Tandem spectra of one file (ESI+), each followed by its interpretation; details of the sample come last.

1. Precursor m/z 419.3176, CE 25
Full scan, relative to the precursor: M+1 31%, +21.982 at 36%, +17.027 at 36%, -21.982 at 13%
404.3877; 7 | 350.8911; 9 | 326.3676; 7 | 282.9074; 9 | 226.7903; 16 | 220.9362; 15 | 156.0463; 6 | 149.0239; 100 C8H5O3+ | 90.9776; 17 | 85.1022; 47 C6H13+
Ion C26H43O4+, likely [M+H]+ of C26H42O4; structure open. Class: Benzene and substituted derivatives. This scan alone may not settle the call. Estimated probability 0.72. RT 818 s.
Possible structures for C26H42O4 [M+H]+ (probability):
Diisononyl phthalate, CC(C)CCCCCCOC(=O)c1ccccc1C(=O)OCCCCCCC(C)C 0.25
Dinonyl phthalate, CCCCCCCCCOC(=O)c1ccccc1C(=O)OCCCCCCCCC 0.08
Octyl decyl phthalate, CCCCCCCCCCOC(=O)c1ccccc1C(=O)OCCCCCCCC 0.07
Bis(3,5,5-trimethylhexyl) phthalate, CC(CCOC(=O)c1ccccc1C(=O)OCCC(C)CC(C)(C)C)CC(C)(C)C 0.07
other 0.53

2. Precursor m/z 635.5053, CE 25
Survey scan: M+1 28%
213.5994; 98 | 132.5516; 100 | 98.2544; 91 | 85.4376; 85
Composition C37H72KO5+; not identified further. This ion alone may not settle the call. Some main peaks are unassigned, so the spectrum may be mixed. RT 817 s.

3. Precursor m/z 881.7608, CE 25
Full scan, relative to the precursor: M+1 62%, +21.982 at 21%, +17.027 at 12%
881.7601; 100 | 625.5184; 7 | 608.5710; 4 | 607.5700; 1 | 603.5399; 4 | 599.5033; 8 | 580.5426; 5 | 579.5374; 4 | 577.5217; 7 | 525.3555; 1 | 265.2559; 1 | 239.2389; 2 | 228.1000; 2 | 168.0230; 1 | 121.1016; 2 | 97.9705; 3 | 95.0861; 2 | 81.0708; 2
Composition C55H102NaO6+; not identified further. RT 818 s.

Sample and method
Source: Mus musculus
MS platform: Thermo Q Exactive Plus Orbitrap
Study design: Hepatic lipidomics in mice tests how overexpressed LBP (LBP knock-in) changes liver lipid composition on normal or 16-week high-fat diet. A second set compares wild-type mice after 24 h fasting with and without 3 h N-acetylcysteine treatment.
Method: positive mode, reversed phase C18
Time: 16 weeks
Material: liver
Genotype: LBP overexpression knock-in (LBP KI/KI)
Treatment: high-fat diet
Title: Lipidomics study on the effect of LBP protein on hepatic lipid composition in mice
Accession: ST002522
